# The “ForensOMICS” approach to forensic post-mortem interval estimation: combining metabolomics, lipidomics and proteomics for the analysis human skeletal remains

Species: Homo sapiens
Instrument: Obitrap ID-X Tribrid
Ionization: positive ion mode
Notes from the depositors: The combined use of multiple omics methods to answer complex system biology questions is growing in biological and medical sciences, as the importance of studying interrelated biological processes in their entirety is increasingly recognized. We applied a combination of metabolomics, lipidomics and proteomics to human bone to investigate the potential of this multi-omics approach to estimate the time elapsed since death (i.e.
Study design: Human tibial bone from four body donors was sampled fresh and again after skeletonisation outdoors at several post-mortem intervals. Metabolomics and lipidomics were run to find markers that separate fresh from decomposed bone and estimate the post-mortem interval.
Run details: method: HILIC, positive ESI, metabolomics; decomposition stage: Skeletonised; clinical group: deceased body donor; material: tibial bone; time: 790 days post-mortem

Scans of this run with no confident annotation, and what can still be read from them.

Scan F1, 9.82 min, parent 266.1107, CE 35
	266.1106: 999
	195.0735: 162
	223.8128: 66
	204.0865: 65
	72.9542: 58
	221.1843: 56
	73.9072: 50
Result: Best ion formula, uncertain: C10H17N3NaO4+. Another ion of the same compound would help confirm this.

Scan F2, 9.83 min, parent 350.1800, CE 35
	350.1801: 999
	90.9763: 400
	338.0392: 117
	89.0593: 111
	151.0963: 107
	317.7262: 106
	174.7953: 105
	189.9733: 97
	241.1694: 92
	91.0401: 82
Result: Best ion formula, uncertain: C14H25N5NaO4+. Another ion of the same compound would help confirm this. The spectrum may be mixed.

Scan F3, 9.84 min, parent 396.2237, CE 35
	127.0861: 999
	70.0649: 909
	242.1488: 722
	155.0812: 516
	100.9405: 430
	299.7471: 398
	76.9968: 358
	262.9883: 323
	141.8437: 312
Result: C18H30N5O5+; most likely C18H29N5O5 as [M+H]+. No structure assigned. (p = 0.74)

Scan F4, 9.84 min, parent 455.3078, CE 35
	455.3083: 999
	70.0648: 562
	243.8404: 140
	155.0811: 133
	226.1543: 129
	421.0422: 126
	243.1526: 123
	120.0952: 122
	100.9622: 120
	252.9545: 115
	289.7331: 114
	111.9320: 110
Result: No confident formula. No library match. The spectrum may be mixed.

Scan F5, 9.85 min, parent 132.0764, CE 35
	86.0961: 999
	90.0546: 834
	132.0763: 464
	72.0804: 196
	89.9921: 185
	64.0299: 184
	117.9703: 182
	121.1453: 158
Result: Composition C4H10N3O2+; not identified further. This scan alone may not settle the call. Some main peaks are unassigned, so the spectrum may be mixed.

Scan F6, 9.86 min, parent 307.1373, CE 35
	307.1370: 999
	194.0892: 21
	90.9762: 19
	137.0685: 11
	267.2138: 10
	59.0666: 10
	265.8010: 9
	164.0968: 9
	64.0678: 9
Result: Best ion formula, uncertain: C12H20N4NaO4+. This scan alone may not settle the call.

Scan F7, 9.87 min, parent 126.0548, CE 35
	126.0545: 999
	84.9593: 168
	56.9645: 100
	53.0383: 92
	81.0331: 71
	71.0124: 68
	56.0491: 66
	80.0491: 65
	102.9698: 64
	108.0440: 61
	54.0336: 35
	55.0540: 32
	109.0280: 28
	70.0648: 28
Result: Precursor loses NH3 to 109.0280, H2O to 108.0440, CH3NO to 81.0331, CH2O2 to 80.0491. C6H8NO2+; most likely C6H7NO2 as [M+H]+. No structure assigned. (p = 0.80).
Candidates for C6H7NO2 [M+H]+, with the chance of each: 0.09 7-methyl-4H-1,4-oxazepin-5-one, CC1=CC(=O)NC=CO1; 0.06 2-methyl-4H-1,4-oxazepin-5-one, CC1=CNC(=O)C=CO1; 0.04 Cc1occc(=O)c1N (in silico); 0.03 2-methyl-1,4-oxazepin-6-ol, CC1=CN=CC(O)=CO1; 0.03 Cc1c(N)occc1=O (in silico); 0.75 not listed

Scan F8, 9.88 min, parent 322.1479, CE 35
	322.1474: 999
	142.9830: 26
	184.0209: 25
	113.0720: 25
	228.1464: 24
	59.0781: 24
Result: Best ion formula, uncertain: C12H21N5NaO4+. This scan alone may not settle the call.
